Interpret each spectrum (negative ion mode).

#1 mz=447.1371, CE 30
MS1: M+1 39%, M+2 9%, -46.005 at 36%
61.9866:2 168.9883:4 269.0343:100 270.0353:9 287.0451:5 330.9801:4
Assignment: Not annotated. Observed at 732 s.

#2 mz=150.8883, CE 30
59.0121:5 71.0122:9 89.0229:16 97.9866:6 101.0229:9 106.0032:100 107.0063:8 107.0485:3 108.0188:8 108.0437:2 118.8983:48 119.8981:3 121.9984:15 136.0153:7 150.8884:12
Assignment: Unassigned. The spectrum may be mixed. Observed at 737 s.

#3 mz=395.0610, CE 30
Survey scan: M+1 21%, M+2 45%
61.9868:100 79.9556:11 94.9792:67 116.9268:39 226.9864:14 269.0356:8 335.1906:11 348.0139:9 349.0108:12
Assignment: Reads as inorganic or metal-containing ion. Confidence 0.80. Observed at 731 s.

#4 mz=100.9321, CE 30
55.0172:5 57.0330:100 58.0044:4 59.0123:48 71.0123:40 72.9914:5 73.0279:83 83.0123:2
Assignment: Unassigned. The spectrum may be mixed. Observed at 737 s.

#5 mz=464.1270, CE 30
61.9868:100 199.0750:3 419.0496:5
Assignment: Tentative formulas, best first: C24H22N3O5S- 0.08. The spectrum may be mixed. Observed at 731 s.

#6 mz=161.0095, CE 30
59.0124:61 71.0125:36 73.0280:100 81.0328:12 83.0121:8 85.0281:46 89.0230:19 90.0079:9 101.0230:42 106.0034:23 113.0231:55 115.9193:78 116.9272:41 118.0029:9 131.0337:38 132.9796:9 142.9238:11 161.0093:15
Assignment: Fragments with one fitting formula: 89.0230 C3H5O3-, 73.0280 C3H5O2-, 71.0125 C3H3O2-, 59.0124 C2H3O2-. Often a marker: 89.0230 (lactate); isomers are possible. The spectrum may be mixed. Observed at 736 s.

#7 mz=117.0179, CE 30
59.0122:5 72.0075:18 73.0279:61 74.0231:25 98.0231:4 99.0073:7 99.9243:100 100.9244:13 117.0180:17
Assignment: Tentatively Succinic acid, O=C(O)CCC(=O)O (C4H6O4, [M-H]-). The spectrum may be mixed. Observed at 739 s.

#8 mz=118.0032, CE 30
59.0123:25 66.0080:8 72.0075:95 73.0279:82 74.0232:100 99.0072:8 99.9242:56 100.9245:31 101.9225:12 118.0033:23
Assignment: Not annotated. The spectrum may be mixed. Observed at 740 s.

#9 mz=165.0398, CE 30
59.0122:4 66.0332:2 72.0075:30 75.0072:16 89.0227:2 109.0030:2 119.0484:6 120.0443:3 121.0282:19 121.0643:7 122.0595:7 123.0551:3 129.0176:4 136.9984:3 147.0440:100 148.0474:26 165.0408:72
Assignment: Composition C5H9O6-; not identified further. The spectrum may be mixed. Observed at 736 s.

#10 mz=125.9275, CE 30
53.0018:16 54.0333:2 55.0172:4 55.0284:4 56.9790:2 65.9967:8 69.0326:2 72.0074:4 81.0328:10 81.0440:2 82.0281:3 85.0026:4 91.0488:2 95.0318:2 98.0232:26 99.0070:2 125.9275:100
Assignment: Unknown. The spectrum may be mixed. Observed at 735 s.

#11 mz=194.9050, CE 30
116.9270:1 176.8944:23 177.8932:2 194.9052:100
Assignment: Reads as inorganic or metal-containing ion. Confidence 0.80. Observed at 732 s.

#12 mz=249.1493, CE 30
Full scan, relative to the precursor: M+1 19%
73.0278:1[C3H5O2-] 112.9839:1 118.0450:1 132.9948:2 150.0927:1 165.0402:1 191.0742:1 205.1587:8[C14H21O-] 249.1498:100[precursor]
Assignment: Likely formula C15H22O3 ([M-H]-, ion C15H21O3-). This scan alone may not settle the call. Confidence 0.93. Observed at 738 s.

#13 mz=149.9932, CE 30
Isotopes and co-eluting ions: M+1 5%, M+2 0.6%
89.0226:4 97.9866:4 106.0033:88[C4N3O-] 107.0065:3 118.8984:19 121.9983:15[C4N3O2-] 149.9933:100[precursor]
Assignment: Likely formula C5HN3O3 ([M-H]-, ion C5N3O3-). Confidence 0.86. Observed at 737 s.
Ranked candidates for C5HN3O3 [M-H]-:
[1,3]oxazolo[5,4-d]pyrimidine-2,5-dione, O=C1N=CC2=NC(=O)OC2=N1, p=0.06
[1,2]oxazolo[3,4-d]pyridazine-3,7-dione, O=C1N=NC=C2C(=O)ON=C12, p=0.05
something else, p=0.89

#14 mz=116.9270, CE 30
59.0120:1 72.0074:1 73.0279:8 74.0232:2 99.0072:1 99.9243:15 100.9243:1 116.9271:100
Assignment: No confident match or formula. Observed at 732 s.

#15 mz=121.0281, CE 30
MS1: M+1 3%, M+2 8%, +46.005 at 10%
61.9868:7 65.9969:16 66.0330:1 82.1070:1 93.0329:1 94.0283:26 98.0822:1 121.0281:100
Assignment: Tentative composition C7H5O2-. Observed at 739 s.

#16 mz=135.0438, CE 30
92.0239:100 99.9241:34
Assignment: Likely formula C8H8O2 ([M-H]-, ion C8H7O2-). The spectrum may be mixed. Observed at 740 s.

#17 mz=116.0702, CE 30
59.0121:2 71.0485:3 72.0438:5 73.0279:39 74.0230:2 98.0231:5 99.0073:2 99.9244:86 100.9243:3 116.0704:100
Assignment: Likely formula C5H11NO2 ([M-H]-, ion C5H10NO2-). The spectrum may be mixed. Observed at 734 s.

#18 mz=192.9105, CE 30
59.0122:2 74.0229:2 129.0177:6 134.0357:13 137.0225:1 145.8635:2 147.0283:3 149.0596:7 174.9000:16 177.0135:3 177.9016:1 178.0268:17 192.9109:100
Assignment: Mass differences fit H2O to 174.9000. Observed at 734 s.

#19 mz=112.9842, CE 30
57.0329:3 68.9942:100[CF3-] 69.0330:3 85.0029:9 85.0279:7 112.9845:6[precursor]
Assignment: Likely Trifluoroacetic acid, O=C(O)C(F)(F)F (C2HF3O2, [M-H]-). Likely class: Carboxylic acids and derivatives. This scan alone may not settle the call. Confidence 0.77. Observed at 736 s.
Ranked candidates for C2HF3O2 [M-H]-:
Trifluoroacetic acid, O=C(O)C(F)(F)F, p=0.77
something else, p=0.23

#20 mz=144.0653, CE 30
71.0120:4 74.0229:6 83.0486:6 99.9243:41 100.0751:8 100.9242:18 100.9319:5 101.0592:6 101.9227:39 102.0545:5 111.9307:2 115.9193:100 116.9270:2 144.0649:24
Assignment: Likely formula C6H11NO3 ([M-H]-, ion C6H10NO3-). Much of the strong signal is not assigned to this ion. The spectrum may be mixed. Observed at 738 s.

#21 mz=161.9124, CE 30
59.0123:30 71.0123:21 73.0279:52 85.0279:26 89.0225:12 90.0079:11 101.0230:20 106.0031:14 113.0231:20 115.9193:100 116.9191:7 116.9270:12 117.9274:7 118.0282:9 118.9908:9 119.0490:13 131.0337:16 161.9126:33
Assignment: Unassigned. The spectrum may be mixed. Observed at 739 s.

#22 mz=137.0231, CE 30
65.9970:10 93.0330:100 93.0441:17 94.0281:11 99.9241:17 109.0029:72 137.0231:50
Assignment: Likely formula C7H6O3 ([M-H]-, ion C7H5O3-). The spectrum may be mixed. Observed at 735 s.

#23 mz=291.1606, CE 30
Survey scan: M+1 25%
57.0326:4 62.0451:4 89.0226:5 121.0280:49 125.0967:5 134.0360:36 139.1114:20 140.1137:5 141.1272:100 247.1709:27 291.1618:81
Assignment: Mass differences fit CO2 to 247.1709. Tentative formulas, best first: C17H23O4- 0.75; C14H27O4S- 0.10. The first would be C17H24O4 as [M-H]-. Under C17H23O4-: peaks explained: 247.1709 C16H23O2-, 141.1272 C9H17O-, 139.1114 C9H15O-, 125.0967 C8H13O-, 121.0280 C7H5O2-, 89.0226 C3H5O3-, 57.0326 C3H5O-. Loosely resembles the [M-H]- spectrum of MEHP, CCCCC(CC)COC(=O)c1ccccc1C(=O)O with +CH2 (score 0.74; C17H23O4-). Observed at 737 s.

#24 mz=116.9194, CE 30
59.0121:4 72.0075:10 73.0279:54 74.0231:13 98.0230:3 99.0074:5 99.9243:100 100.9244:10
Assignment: No annotation. The spectrum may be mixed. Observed at 739 s.

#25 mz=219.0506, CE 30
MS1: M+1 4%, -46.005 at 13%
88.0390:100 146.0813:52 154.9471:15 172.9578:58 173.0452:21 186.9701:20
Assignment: Mass differences fit CH2O2 to 173.0452. Fragments with one fitting formula: 88.0390 C3H6NO2-. Observed at 740 s.

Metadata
Organism or sample type: Mus musculus
MS platform: Thermo Q Exactive Orbitrap
Preparation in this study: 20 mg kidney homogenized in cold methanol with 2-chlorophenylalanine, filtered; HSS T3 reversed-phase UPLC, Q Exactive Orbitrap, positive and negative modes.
Run details: time: day 21 after surgery; treatment: unilateral ischemia-reperfusion (UIR); strain: C57BL/6; method: negative mode; material: kidney
Project: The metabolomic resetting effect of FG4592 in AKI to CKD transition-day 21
